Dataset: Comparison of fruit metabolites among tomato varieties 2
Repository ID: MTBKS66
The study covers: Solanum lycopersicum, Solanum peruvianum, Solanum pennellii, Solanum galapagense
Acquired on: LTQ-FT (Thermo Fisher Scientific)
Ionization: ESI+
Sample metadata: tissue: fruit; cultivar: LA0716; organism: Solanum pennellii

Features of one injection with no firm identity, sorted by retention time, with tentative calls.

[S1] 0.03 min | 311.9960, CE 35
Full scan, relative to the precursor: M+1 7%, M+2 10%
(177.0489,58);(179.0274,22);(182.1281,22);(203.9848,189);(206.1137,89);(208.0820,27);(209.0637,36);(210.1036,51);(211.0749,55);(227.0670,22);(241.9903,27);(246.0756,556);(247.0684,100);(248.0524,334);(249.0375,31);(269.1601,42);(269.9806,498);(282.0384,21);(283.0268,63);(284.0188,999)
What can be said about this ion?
Likely inorganic or metal-containing ion. This scan alone may not settle the call. Estimated probability 0.78.

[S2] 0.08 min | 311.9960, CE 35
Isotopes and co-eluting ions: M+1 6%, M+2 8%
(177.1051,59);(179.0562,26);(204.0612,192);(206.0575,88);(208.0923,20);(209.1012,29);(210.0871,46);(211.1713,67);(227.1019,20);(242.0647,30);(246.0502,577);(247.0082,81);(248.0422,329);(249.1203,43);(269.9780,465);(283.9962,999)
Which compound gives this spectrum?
Likely inorganic or metal-containing ion. This scan alone may not settle the call. Estimated probability 0.78.

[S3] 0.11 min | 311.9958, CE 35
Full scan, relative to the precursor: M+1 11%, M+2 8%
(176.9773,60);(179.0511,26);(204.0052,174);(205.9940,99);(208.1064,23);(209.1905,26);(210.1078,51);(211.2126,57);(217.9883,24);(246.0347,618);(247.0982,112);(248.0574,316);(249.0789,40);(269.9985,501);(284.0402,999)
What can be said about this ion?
Likely inorganic or metal-containing ion. This scan alone may not settle the call. Estimated probability 0.78.

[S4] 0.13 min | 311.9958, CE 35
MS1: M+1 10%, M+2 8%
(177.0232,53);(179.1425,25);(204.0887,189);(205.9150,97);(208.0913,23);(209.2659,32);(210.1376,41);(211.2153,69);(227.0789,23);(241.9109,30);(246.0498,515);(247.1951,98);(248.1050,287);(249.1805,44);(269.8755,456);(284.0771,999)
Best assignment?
Likely inorganic or metal-containing ion. This scan alone may not settle the call. Estimated probability 0.78.

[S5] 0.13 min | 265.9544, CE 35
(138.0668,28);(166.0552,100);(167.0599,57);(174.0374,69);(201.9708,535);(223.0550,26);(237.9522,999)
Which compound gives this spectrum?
Likely inorganic or metal-containing ion. This scan alone may not settle the call. Estimated probability 0.78.

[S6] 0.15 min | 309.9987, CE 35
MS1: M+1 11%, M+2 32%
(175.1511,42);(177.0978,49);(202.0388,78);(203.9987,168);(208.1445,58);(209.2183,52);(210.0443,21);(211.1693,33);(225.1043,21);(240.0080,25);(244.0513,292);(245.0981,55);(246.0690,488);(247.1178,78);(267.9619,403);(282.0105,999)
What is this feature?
Likely inorganic or metal-containing ion. This scan alone may not settle the call. Estimated probability 0.78.

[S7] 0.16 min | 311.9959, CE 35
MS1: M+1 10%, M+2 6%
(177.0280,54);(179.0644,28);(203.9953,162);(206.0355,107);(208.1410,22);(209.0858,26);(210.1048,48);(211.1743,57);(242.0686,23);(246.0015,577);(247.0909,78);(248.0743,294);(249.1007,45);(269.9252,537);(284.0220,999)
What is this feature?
Likely inorganic or metal-containing ion. This scan alone may not settle the call. Estimated probability 0.78.

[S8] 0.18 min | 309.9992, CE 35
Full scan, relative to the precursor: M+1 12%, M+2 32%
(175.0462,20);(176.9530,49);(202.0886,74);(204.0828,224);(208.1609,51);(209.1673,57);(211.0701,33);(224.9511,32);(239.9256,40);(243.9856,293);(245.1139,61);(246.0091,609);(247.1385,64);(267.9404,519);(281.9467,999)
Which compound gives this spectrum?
Likely inorganic or metal-containing ion. This scan alone may not settle the call. Estimated probability 0.78.

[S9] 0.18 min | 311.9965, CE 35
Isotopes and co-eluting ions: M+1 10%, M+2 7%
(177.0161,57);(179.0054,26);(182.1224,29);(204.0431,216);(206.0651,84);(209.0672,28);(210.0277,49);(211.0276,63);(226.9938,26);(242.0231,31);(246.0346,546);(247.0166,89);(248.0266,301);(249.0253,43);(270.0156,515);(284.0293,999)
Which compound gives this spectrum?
Likely inorganic or metal-containing ion. This scan alone may not settle the call. Estimated probability 0.78.

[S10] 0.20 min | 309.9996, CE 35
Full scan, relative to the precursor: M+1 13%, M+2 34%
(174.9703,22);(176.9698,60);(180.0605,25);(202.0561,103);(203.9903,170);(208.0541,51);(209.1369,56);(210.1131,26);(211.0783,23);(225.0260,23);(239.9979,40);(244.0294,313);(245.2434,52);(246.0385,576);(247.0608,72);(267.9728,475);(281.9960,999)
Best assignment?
Likely inorganic or metal-containing ion. This scan alone may not settle the call. Estimated probability 0.78.

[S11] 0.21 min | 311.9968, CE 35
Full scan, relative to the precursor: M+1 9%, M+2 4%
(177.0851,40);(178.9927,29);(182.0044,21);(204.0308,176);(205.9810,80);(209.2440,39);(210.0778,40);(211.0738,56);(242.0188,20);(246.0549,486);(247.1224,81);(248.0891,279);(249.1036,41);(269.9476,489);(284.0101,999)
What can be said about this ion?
Likely inorganic or metal-containing ion. This scan alone may not settle the call. Estimated probability 0.78.

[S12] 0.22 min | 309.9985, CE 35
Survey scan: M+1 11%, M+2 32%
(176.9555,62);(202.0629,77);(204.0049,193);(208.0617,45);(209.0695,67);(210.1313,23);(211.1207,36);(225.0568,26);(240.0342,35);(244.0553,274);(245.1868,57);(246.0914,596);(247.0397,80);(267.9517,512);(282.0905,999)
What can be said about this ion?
Likely inorganic or metal-containing ion. This scan alone may not settle the call. Estimated probability 0.78.

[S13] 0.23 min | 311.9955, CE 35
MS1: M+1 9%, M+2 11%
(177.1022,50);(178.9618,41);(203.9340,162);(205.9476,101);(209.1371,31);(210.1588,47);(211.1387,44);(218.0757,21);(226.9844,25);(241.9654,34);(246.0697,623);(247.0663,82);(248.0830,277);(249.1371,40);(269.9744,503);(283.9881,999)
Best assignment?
Likely inorganic or metal-containing ion. This scan alone may not settle the call. Estimated probability 0.78.

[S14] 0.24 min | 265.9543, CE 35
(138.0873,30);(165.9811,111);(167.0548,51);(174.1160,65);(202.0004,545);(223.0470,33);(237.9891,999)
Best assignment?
Likely inorganic or metal-containing ion. This scan alone may not settle the call. Estimated probability 0.78.

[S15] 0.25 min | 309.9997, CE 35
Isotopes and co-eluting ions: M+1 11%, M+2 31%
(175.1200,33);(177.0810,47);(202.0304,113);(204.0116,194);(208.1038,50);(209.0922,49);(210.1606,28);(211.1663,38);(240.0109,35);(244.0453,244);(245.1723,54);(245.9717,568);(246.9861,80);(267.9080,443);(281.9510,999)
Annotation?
Likely inorganic or metal-containing ion. This scan alone may not settle the call. Estimated probability 0.78.
